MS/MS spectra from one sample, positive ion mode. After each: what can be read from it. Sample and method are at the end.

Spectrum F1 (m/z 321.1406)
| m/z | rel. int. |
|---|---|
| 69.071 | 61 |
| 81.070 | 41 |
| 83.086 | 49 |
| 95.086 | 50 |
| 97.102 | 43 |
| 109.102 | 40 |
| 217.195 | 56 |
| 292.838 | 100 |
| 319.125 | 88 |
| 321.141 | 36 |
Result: Low-mass fragments fit 109.102 C8H13+, 97.102 C7H13+, 95.086 C7H11+, 83.086 C6H11+, 81.070 C6H9+, 69.071 C5H9+. Elutes at 28.6 min.

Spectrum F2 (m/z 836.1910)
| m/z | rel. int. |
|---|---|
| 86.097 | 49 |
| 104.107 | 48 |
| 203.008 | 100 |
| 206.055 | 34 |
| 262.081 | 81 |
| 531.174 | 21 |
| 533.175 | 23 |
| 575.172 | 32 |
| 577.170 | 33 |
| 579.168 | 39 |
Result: Low-mass fragments fit 104.107 C5H14NO+, 86.097 C5H12N+. Elutes at 28.7 min.

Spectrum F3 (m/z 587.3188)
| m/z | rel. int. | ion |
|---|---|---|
| 59.050 | 4 | C3H7O+ |
| 86.097 | 4 | C5H12N+ |
| 87.044 | 1 | C4H7O2+ |
| 89.060 | 1 |  |
| 104.107 | 14 | C5H14NO+ |
| 133.086 | 1 |  |
| 301.142 | 1 | C14H17N6O2+ |
| 465.896 | 1 |  |
| 467.371 | 3 |  |
| 587.320 | 100 | C29H43N6O7+ (precursor) |
Result: Ion formula probably C29H43N6O7+. This spectrum alone may not be enough to confirm it. Elutes at 28.7 min.

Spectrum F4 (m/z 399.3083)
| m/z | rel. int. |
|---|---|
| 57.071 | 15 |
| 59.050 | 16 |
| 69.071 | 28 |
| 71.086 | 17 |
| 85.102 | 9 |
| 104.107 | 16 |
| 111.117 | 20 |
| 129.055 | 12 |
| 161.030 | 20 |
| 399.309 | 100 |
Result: Low-mass fragments fit 129.055 C6H9O3+, 111.117 C8H15+, 104.107 C5H14NO+, 85.102 C6H13+, 71.086 C5H11+, 69.071 C5H9+. Elutes at 28.7 min.

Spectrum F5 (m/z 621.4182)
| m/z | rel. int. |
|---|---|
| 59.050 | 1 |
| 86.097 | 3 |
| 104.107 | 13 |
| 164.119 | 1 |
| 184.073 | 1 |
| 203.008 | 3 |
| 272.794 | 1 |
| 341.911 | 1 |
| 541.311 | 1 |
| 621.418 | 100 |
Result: Low-mass fragments fit 104.107 C5H14NO+, 86.097 C5H12N+, 59.050 C3H7O+. Elutes at 28.7 min.

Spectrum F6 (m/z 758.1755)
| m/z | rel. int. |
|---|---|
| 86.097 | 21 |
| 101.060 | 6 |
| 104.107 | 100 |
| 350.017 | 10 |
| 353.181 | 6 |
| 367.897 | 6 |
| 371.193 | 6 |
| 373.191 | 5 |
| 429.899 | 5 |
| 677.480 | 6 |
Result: Low-mass fragments fit 104.107 C5H14NO+, 101.060 C5H9O2+, 86.097 C5H12N+. Elutes at 28.7 min.

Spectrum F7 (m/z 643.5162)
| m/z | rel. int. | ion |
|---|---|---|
| 59.050 | 15 | C3H7O+ |
| 81.070 | 17 | C6H9+ |
| 86.097 | 8 | C5H12N+ |
| 95.086 | 6 | C7H11+ |
| 104.107 | 34 | C5H14NO+ |
| 262.253 | 50 | C18H32N+ |
| 280.264 | 28 | C18H34NO+ |
| 500.482 | 100 |  |
| 501.487 | 14 |  |
| 518.492 | 25 |  |
Result: Ion formula C36H72N2O5P+; adduct and structure open. Likely class: Sphingolipids. Elutes at 28.7 min.

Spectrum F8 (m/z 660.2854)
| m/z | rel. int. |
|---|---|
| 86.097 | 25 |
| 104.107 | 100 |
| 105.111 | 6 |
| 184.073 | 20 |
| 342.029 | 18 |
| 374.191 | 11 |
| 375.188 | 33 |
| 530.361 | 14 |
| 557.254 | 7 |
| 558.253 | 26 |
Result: Low-mass fragments fit 104.107 C5H14NO+, 86.097 C5H12N+. Elutes at 28.7 min.

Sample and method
Organism: Bathymodiolus puteoserpentis
MS platform: Q Exactive
Preparation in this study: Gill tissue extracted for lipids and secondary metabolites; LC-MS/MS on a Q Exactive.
Run details: material: gill tissue
Project: Bathymodiolus comp
